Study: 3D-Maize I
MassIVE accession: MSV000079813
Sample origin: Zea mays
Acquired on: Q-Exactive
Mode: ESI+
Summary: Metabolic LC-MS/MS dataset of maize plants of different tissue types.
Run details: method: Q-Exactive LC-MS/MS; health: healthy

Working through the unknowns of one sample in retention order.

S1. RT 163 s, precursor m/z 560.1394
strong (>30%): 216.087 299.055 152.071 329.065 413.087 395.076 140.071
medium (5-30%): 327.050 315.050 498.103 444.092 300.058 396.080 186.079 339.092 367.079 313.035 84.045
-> Best ion formula, uncertain: C26H26NO13+. (p = 0.56).
Assigned peaks: 498.103 C24H20NO11+; 413.087 C21H17O9+; 395.076 C21H15O8+; 339.092 C12H19O11+; 329.065 C17H13O7+; 327.050 C17H11O7+; 315.050 C16H11O7+; 313.035 C16H9O7+; 299.055 C16H11O6+; 216.087 C9H14NO5+; 152.071 C8H10NO2+; 140.071 C7H10NO2+; 84.045 C4H6NO+

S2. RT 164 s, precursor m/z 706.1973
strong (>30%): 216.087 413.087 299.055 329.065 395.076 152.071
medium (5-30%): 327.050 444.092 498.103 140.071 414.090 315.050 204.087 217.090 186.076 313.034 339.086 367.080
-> Best ion formula, uncertain: C32H36NO17+. (p = 0.56).
Assigned peaks: 498.103 C24H20NO11+; 444.092 C21H18NO10+; 413.087 C21H17O9+; 395.076 C21H15O8+; 339.086 C19H15O6+; 329.065 C17H13O7+; 327.050 C17H11O7+; 315.050 C16H11O7+; 313.034 C16H9O7+; 299.055 C16H11O6+; 216.087 C9H14NO5+; 204.087 C8H14NO5+; 186.076 C8H12NO4+; 152.071 C8H10NO2+; 140.071 C7H10NO2+

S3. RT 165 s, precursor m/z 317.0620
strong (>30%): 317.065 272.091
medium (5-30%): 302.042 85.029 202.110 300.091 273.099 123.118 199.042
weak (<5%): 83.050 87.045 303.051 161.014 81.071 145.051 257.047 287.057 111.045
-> Low-mass fragments fit 85.029 C4H5O2+, 81.071 C6H9+.

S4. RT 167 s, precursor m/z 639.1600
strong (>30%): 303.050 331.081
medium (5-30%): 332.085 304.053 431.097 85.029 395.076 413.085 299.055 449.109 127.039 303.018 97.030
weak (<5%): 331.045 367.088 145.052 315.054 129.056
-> Low-mass fragments fit 127.039 C6H7O3+, 85.029 C4H5O2+.

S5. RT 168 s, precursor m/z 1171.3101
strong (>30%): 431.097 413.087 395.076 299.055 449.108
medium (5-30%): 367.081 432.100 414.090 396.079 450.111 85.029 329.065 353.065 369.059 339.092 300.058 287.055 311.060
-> Best ion formula, uncertain: C54H59O29+. This ion alone may not settle the call. (p = 0.90).
Assigned peaks: 449.108 C21H21O11+; 431.097 C21H19O10+; 413.087 C21H17O9+; 395.076 C21H15O8+; 367.081 C20H15O7+; 353.065 C19H13O7+; 339.092 C12H19O11+; 311.060 C10H15O11+; 299.055 C16H11O6+; 287.055 C15H11O6+; 85.029 C4H5O2+

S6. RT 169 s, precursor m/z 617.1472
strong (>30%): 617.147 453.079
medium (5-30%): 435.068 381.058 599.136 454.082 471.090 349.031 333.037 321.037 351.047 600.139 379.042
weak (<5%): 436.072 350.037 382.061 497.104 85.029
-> Likely 2''-O-rhamnosylisoorietin, CC1OC(OC2C(c3c(O)cc4oc(-c5ccc(O)c(O)c5)cc(=O)c4c3O)OC(CO)C(O)C2O)C(O)C(O)C1O or a close isomer (C27H30O15, [M+Na]+). (p = 0.85).
Assigned peaks: 617.147 C27H30NaO15+ precursor; 599.136 C27H28NaO14+; 471.090 C21H20NaO11+; 453.079 C21H18NaO10+; 435.068 C21H16NaO9+; 381.058 C18H14NaO8+; 379.042 C18H12NaO8+; 349.031 C17H10NaO7+; 333.037 C17H10NaO6+; 321.037 C16H10NaO6+; 85.029 C4H5O2+
Possible structures for C27H30O15 [M+Na]+ (probability): 2''-O-rhamnosylisoorietin, CC1OC(OC2C(c3c(O)cc4oc(-c5ccc(O)c(O)c5)cc(=O)c4c3O)OC(CO)C(O)C2O)C(O)C(O)C1O (33%); Orientin 2''-O-rhamnoside, CC1OC(OC2C(c3c(O)cc(O)c4c(=O)cc(-c5ccc(O)c(O)c5)oc34)OC(CO)C(O)C2O)C(O)C(O)C1O (4%); none of these (63%)

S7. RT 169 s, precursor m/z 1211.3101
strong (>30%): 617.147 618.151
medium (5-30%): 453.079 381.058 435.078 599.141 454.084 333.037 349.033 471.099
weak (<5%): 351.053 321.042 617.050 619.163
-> Ion formula C54H60NaO30+; adduct and structure open. Much of the strong signal is not assigned to this ion.

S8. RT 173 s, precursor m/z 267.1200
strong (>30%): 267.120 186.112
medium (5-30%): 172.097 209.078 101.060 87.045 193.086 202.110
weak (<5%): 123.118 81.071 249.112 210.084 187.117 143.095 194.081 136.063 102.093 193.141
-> Best ion formula, uncertain: C12H20NaO5+. This scan alone may not settle the call.

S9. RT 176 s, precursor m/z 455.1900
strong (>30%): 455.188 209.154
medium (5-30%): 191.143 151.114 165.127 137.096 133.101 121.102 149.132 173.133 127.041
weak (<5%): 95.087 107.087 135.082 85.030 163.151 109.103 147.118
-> Best ion formula, uncertain: C20H32NaO10+. This ion alone may not settle the call. (p = 0.59).
Assigned peaks: 455.188 C20H32NaO10+ precursor; 209.154 C13H21O2+; 191.143 C13H19O+; 173.133 C13H17+; 165.127 C11H17O+; 149.132 C11H17+; 147.118 C11H15+; 137.096 C9H13O+; 133.101 C10H13+; 121.102 C9H13+

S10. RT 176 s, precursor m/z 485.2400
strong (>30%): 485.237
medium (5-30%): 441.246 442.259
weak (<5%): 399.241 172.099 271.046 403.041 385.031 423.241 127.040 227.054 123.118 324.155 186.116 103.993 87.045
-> Precursor loses C3H2O3 to 399.241. Low-mass fragments fit 127.040 C6H7O3+, 87.045 C4H7O2+.

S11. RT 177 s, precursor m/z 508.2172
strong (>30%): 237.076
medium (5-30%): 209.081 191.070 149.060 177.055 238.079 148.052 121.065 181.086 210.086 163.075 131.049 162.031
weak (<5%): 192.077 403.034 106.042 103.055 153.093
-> C25H34NO10+; most likely C25H30O10 as [M+NH4]+. No structure assigned. (p = 0.81).
Assigned peaks: 237.076 C12H13O5+; 209.081 C11H13O4+; 191.070 C11H11O3+; 181.086 C10H13O3+; 177.055 C10H9O3+; 163.075 C10H11O2+; 149.060 C9H9O2+; 131.049 C9H7O+; 121.065 C8H9O+

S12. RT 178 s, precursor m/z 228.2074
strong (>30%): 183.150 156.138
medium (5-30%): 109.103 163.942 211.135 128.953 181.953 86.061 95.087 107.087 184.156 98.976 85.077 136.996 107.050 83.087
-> Best ion formula, uncertain: C12H26N3O+. This scan alone may not settle the call. (p = 0.84).
Assigned peaks: 183.150 C10H19N2O+; 156.138 C9H18NO+; 107.087 C8H11+; 107.050 C7H7O+; 85.077 C4H9N2+

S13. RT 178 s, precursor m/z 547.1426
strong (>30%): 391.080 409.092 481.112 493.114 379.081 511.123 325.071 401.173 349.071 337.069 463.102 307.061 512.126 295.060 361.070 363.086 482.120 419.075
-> Ion formula C26H27O13+; adduct and structure open. Likely class: Flavonoids. (p = 1.00).
Assigned peaks: 511.123 C26H23O11+; 493.114 C26H21O10+; 481.112 C25H21O10+; 463.102 C25H19O9+; 409.092 C22H17O8+; 379.081 C21H15O7+; 363.086 C21H15O6+; 349.071 C20H13O6+; 325.071 C18H13O6+; 307.061 C18H11O5+; 295.060 C17H11O5+

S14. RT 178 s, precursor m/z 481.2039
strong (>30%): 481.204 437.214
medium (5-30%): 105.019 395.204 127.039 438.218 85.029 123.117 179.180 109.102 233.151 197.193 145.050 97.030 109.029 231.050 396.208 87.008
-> C22H34NaO10+; most likely C22H34O10 as [M+Na]+. No structure assigned. (p = 0.77).
Assigned peaks: 481.204 C22H34NaO10+ precursor; 437.214 C21H34NaO8+; 395.204 C19H32NaO7+; 233.151 C13H22NaO2+; 231.050 C9H11O7+; 179.180 C13H23+; 145.050 C6H9O4+; 127.039 C6H7O3+; 123.117 C9H15+; 109.102 C8H13+; 109.029 C6H5O2+; 105.019 C3H5O4+; 87.008 C3H3O3+; 85.029 C4H5O2+

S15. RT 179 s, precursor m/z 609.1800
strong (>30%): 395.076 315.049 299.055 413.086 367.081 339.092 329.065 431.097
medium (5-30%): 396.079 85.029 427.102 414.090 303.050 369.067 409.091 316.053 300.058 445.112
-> Ion formula C28H33O15+; adduct and structure open. Likely class: Flavonoids. (p = 0.99).
Assigned peaks: 445.112 C22H21O10+; 431.097 C21H19O10+; 427.102 C22H19O9+; 413.086 C21H17O9+; 369.067 C12H17O13+; 367.081 C20H15O7+; 339.092 C12H19O11+; 329.065 C17H13O7+; 315.049 C16H11O7+; 303.050 C15H11O7+; 299.055 C16H11O6+; 85.029 C4H5O2+
